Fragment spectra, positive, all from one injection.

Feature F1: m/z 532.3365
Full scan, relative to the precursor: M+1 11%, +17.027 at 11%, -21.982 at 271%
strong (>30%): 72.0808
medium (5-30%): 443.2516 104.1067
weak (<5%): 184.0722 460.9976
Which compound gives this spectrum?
Tentative composition C25H52NNaO7P+. Eluted at 468 s. CE 27.5.
Fragment ions: 72.0808 C4H10N+; 104.1067 C5H14NO+; 443.2516 C21H41NaO6P+ (C4H11NO lost)
Possible structures for C25H52NO7P [M+Na]+ (probability): CCCCCCCCCCCCCCCCCC(=O)OCC(O)COP(=O)(O)OCCN(C)C: 11%; CCCCCCCCCCCCCCCCCC(=O)OC(CO)COP(=O)(O)OCCN(C)C: 4%; CCCCCCCCCCCCCCCCOCC(COP(=O)(O)OCCN(C)C)OC(C)=O: 3%; not listed: 82%

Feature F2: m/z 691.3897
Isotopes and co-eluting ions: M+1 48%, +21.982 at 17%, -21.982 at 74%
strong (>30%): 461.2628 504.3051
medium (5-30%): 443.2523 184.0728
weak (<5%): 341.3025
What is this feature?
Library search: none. No confident formula. Eluted at 471 s. CE 27.5.

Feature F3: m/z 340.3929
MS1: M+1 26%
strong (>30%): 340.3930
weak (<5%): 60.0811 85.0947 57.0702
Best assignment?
Tentative composition C23H50N+. Eluted at 471 s. CE 27.5.
Fragment ions: 57.0702 C4H9+; 60.0811 C3H10N+; 340.3930 C23H50N+ precursor
Possible structures for C23H50N [M]+ (probability): Eicosyltrimethylammonium, CCCCCCCCCCCCCCCCCCCC[N+](C)(C)C: 28%; icosan-10-yl(trimethyl)azanium, CCCCCCCCCCC(CCCCCCCCC)[N+](C)(C)C: 3%; icosan-4-yl(trimethyl)azanium, CCCCCCCCCCCCCCCCC(CCC)[N+](C)(C)C: 3%; icosan-9-yl(trimethyl)azanium, CCCCCCCCCCCC(CCCCCCCC)[N+](C)(C)C: 3%; not listed: 63%

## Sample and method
Mass spectrometer: Thermo Q Exactive Orbitrap
Method: positive mode
Run type: pooled QC
Sample metadata: material: Heart; genotype: CHCHD10 S55L Het; sample source: Heart; chromatography: Reversed phase; Imtakt Cadenza CD-C18 (150 x 2.1mm, 3um)
Title: Effect of high fat diet on heart lipidome in CHCHD10 mutant mice
